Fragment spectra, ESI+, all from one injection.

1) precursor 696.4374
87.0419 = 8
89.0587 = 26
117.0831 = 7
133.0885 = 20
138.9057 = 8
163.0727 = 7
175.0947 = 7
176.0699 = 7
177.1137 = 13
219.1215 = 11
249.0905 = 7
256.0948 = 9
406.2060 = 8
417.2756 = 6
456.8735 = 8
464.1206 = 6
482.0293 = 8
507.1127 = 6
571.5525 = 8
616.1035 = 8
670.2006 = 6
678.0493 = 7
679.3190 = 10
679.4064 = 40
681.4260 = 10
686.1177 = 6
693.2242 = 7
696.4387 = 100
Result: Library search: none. No confident formula. Precursor loses NH3 to 679.4064. Low-mass fragments fit 89.0587 C4H9O2+. Eluted at 259 s.

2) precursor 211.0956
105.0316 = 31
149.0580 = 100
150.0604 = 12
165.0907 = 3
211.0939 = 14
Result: Ion C11H15O4+, likely [M+H]+ of C11H14O4; structure open. A better scan would help confirm this. Eluted at 260 s.
Peak assignments: m/z 149.0580 C9H9O2+; m/z 211.0939 precursor

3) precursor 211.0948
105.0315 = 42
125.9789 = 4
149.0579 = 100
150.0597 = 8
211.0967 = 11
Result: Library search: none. Candidate ion formulas, none certain: C6H16ClN4O2+ (score 0.10, explains 45%). Eluted at 261 s.

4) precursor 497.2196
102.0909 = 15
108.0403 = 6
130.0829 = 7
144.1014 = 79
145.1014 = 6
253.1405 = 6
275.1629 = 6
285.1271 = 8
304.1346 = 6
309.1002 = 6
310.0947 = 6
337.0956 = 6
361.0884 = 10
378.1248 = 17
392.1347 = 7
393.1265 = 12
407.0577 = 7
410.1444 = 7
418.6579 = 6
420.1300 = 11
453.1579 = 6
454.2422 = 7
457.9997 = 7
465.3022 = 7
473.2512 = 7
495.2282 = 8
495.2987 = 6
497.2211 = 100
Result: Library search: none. No confident formula. Low-mass fragments fit 144.1014 C7H14NO2+, 102.0909 C5H12NO+. Eluted at 272 s.

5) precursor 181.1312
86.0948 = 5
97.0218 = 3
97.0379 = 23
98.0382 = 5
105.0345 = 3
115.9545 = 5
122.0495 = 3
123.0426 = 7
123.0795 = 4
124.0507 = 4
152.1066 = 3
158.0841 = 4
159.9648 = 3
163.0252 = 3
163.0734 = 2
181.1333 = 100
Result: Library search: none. No confident formula. Low-mass fragments fit 152.1066 C9H14NO+, 123.0795 C8H11O+. Eluted at 274 s.

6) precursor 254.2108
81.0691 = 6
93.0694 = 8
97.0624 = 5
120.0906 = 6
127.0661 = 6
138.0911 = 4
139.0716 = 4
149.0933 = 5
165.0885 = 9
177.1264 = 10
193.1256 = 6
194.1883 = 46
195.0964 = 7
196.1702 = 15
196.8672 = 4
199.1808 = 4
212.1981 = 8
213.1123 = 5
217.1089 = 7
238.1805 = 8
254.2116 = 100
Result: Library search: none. No confident formula. Precursor loses C2H4O2 to 194.1883. Low-mass fragments fit 138.0911 C8H12NO+, 93.0694 C7H9+, 81.0691 C6H9+. Eluted at 277 s.

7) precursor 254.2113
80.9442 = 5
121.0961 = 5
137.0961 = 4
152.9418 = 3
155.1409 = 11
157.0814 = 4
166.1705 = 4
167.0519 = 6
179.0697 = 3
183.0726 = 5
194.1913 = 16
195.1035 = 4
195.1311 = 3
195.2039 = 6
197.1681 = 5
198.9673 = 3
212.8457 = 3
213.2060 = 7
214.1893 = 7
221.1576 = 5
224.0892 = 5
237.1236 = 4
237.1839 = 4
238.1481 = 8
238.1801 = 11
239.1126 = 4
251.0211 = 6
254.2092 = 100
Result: Ion formula probably C15H28NO2+. A better scan would help confirm this. Eluted at 279 s.

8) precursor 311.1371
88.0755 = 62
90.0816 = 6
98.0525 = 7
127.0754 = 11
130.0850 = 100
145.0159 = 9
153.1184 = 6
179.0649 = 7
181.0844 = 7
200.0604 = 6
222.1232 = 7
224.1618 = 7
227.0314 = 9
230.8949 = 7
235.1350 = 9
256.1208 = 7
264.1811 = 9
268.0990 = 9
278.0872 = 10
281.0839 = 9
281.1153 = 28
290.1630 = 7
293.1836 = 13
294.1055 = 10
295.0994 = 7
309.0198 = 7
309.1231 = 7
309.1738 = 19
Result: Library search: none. No confident formula. Low-mass fragments fit 88.0755 C4H10NO+. Eluted at 284 s.

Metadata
Species named by the depositors: Sediment community
Instrument: maXis
Method: maXis
Material: sediment extract
Study: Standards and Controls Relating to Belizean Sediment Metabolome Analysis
Keywords: Sediment metabolome
Repository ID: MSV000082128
